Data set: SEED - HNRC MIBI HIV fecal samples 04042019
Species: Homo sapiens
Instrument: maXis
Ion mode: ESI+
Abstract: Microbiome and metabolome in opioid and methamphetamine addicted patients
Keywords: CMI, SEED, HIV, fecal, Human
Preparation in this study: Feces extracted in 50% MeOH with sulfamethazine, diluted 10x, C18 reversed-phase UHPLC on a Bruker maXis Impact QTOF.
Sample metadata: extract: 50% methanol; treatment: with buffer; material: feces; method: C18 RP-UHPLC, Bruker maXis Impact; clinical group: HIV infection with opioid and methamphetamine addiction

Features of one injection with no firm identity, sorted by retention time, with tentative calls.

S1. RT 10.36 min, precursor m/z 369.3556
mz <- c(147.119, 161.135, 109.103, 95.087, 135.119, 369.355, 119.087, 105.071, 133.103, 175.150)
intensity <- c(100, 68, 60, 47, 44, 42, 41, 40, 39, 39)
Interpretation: No formula scored well. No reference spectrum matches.

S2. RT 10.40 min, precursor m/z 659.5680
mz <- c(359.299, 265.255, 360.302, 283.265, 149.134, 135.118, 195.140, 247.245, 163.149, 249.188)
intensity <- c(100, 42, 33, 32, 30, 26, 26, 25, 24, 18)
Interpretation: By mass alone: 163.149 C12H19+, 135.118 C10H15+. No formula scored well. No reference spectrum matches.

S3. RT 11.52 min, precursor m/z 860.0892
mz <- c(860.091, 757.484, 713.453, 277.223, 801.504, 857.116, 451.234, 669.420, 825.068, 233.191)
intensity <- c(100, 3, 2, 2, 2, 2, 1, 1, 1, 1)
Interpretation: No formula scored well. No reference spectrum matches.
